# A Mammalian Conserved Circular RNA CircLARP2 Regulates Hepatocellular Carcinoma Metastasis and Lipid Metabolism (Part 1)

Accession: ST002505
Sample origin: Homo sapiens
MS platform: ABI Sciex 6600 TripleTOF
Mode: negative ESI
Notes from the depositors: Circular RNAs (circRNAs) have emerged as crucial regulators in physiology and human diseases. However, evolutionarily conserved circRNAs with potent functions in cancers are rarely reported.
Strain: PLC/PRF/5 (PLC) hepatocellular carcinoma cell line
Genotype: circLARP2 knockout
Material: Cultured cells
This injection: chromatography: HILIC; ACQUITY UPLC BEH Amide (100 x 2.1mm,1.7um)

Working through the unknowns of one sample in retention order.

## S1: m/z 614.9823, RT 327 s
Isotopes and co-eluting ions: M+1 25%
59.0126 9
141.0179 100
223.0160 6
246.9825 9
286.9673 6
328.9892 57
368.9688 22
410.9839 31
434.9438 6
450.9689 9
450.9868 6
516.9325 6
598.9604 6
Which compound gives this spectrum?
Likely inorganic or metal-containing ion.

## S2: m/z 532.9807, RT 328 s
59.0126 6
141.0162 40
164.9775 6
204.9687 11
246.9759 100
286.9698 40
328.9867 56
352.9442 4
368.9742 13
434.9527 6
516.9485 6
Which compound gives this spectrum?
Likely inorganic or metal-containing ion.

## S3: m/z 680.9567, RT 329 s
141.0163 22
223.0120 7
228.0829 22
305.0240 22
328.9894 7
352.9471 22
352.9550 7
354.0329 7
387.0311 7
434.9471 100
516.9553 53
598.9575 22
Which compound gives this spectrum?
Likely inorganic or metal-containing ion.

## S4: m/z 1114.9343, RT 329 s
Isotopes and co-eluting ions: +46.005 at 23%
43.9235 5
59.0169 5
141.0197 42 C6H5O4-
154.9870 5
186.0731 5
223.0183 15
275.9149 5
305.0142 10
305.0240 10
387.0117 5
387.0311 10
458.0599 5
469.0111 5
551.0317 10
786.9263 20
786.9420 5
787.0879 5
787.9633 5
868.8570 5
868.9233 20 C60H118NO-
870.0088 10
891.0312 5
903.0252 5
903.9924 5
950.9276 76 C64H120NO3-
950.9622 44
951.9938 10
972.9396 5
984.9725 5
991.8817 5 C62H120O6P-
991.9570 10
1032.9360 100
1033.9116 15 C61H126O9P- (loss of C4H3NO)
1033.9930 10
1073.9292 10
1114.9271 59 C65H129NO10P- precursor
Which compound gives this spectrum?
Tentative composition C65H129NO10P-.

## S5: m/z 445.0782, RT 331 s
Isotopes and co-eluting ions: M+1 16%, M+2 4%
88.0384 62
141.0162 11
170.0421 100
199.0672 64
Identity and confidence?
Formula: undetermined. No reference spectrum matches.

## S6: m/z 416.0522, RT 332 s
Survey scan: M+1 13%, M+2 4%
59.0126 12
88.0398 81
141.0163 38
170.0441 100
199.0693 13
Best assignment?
By mass alone: 88.0398 C3H6NO2-. Tentative formulas, best first: C16H13F3N3O5S- (100% of fragment height). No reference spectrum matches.

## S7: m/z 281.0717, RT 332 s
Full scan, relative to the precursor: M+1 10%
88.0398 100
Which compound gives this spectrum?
By mass alone: 88.0398 C3H6NO2-. Tentative formulas, best first: C11H13N4O3S- (100% of fragment height). If right, neutral C11H14N4O3S, [M-H]-. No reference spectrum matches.

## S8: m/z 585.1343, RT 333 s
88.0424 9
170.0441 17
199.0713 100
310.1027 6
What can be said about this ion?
Formula: undetermined. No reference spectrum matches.

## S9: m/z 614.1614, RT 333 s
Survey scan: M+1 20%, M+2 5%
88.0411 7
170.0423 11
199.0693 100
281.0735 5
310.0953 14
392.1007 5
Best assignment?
By mass alone: 88.0411 C3H6NO2-. Formula: undetermined. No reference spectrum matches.

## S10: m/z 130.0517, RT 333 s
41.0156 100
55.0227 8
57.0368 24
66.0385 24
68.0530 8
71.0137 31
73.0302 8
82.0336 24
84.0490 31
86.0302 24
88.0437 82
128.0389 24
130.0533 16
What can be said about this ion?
Composition C5H8NO3-; not identified further. This scan alone may not settle the call. Much of the strong signal is not assigned to this ion.

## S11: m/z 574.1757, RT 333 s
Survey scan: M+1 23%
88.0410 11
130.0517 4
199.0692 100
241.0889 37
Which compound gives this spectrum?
Tentative formulas, best first: C24H32NO15- (95% of fragment height). If right, neutral C24H33NO15, [M-H]-. Under C24H32NO15-: peaks explained: 130.0517 C5H8NO3-, 88.0410 C3H6NO2-. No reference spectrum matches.

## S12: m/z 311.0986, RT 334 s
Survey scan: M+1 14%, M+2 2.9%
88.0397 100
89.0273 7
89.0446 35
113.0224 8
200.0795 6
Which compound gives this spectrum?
Tentative composition C11H19O10-. This scan alone may not settle the call. Much of the strong signal is not assigned to this ion.

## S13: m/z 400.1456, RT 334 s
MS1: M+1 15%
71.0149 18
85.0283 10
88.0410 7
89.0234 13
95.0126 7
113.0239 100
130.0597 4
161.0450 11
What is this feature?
By mass alone: 113.0239 C5H5O3-, 89.0234 C3H5O3-, 88.0410 C3H6NO2-. Formula: undetermined. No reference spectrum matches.

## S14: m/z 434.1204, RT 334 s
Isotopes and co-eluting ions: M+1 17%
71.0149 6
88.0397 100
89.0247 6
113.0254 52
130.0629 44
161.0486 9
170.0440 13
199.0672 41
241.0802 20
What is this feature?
By mass alone: 89.0247 C3H5O3-, 88.0397 C3H6NO2-. Formula: undetermined. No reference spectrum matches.

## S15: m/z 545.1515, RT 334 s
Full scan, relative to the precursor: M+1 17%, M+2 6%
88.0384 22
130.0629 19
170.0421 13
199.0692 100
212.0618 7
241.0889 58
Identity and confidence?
Tentative formulas, best first: C24H25N4O11- (94% of fragment height). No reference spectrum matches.

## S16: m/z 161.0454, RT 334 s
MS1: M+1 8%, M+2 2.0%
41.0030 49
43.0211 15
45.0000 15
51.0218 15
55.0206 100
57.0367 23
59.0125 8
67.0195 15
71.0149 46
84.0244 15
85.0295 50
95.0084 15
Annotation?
Ion C6H9O5-, likely [M-H]- of C6H10O5; structure open. Much of the strong signal is not assigned to this ion.
